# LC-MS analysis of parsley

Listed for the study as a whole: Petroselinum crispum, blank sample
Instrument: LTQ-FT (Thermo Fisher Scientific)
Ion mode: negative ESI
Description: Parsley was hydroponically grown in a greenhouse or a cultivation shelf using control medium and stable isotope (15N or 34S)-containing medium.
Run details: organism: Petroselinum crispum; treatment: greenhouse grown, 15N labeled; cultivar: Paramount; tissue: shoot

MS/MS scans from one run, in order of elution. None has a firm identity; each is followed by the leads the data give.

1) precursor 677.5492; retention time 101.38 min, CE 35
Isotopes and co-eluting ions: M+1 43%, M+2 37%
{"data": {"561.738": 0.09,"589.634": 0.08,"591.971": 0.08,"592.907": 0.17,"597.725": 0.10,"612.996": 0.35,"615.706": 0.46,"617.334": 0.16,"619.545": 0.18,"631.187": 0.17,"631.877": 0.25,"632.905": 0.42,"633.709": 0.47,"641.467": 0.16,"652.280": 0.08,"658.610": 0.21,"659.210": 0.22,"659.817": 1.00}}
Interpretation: Likely inorganic or metal-containing ion. Confidence 0.65.

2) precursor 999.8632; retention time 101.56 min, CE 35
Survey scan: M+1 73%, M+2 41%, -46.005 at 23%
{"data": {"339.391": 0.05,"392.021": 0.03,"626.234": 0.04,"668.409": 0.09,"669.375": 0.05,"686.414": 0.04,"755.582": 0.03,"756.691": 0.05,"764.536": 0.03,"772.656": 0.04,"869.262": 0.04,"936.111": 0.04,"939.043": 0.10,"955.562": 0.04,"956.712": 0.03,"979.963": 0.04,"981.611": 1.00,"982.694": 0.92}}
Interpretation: Tentative composition C63H115O8-. This scan alone may not settle the call. Much of the strong signal is not assigned to this ion.

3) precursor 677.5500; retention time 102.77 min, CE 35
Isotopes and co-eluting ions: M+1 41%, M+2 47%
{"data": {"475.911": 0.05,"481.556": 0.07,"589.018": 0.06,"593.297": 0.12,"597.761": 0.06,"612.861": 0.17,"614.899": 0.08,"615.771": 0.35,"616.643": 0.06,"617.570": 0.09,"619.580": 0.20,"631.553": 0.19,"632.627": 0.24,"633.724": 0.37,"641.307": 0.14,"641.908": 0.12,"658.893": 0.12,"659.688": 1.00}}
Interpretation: Likely inorganic or metal-containing ion. Confidence 0.65.

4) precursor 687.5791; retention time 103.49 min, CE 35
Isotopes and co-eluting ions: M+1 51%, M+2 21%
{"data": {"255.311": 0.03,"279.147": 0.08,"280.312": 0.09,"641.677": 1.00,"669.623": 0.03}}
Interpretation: Likely inorganic or metal-containing ion. This scan alone may not settle the call. Confidence 0.78.

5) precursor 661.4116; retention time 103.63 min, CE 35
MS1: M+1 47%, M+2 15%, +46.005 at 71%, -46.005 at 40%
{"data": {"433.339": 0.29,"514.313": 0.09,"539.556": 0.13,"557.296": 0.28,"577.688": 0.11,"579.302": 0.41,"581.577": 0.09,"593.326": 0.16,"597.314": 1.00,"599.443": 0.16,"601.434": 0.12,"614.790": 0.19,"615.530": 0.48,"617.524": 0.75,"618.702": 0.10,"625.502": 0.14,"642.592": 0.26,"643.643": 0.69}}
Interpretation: Tentative composition C41H57O7-. This scan alone may not settle the call. Much of the strong signal is not assigned to this ion.

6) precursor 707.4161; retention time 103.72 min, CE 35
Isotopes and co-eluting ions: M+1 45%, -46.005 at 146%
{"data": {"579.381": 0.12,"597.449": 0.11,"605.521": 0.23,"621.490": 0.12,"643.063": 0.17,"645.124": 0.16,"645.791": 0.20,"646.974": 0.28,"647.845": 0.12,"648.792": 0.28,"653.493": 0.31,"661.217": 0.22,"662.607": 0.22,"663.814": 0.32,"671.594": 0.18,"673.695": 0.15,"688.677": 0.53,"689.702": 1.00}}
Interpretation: Tentative composition C42H59O9-. This ion alone may not settle the call. Much of the strong signal is not assigned to this ion.

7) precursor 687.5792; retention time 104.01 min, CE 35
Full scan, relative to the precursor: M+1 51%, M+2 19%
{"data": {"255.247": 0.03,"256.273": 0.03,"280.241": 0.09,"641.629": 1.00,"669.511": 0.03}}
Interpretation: Likely inorganic or metal-containing ion. This scan alone may not settle the call. Confidence 0.78.

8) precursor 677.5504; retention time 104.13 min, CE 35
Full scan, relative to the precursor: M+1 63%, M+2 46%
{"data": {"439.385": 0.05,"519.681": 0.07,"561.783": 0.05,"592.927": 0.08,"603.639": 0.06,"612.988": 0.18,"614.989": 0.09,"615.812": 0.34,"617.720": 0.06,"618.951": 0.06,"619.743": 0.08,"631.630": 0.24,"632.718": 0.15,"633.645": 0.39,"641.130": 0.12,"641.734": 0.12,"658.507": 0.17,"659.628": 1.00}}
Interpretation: Likely inorganic or metal-containing ion. Confidence 0.65.

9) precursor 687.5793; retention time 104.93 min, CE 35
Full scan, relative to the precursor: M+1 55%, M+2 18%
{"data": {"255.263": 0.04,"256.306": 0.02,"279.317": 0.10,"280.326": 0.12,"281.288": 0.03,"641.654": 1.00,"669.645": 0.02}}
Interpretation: Likely inorganic or metal-containing ion. This scan alone may not settle the call. Confidence 0.78.

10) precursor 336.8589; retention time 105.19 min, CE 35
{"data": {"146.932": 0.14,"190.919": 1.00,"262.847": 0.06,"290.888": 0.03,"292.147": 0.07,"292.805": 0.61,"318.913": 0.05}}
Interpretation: Likely inorganic or metal-containing ion. This scan alone may not settle the call. Confidence 0.78.

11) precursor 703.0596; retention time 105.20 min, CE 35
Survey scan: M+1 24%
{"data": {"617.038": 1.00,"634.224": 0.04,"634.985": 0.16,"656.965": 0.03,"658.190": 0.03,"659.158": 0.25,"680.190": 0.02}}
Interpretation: Ranked ion formulas (unconfirmed): C19H22F3N2O23- 1.00. If right, neutral C19H23F3N2O23, [M-H]-.

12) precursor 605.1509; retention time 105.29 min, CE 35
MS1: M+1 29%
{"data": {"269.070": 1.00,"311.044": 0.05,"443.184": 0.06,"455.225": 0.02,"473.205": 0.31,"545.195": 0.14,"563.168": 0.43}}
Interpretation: Tentative composition C28H29O15-. This scan alone may not settle the call. Much of the strong signal is not assigned to this ion.

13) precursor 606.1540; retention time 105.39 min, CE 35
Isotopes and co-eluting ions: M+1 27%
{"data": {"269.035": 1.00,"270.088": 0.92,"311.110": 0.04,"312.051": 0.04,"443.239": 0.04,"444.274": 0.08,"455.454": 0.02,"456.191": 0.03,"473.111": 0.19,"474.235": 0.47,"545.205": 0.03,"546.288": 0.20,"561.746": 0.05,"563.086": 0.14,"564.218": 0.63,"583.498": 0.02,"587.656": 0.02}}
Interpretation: Tentative composition C28H29O15-. The selected precursor is its M+1 isotope peak.

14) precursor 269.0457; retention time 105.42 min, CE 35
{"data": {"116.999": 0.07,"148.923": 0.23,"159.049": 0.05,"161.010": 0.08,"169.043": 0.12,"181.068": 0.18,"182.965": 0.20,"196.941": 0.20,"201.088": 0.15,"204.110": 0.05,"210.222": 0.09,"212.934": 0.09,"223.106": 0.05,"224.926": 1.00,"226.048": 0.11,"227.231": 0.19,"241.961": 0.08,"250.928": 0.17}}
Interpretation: Tentative composition C15H9O5-. Much of the strong signal is not assigned to this ion.
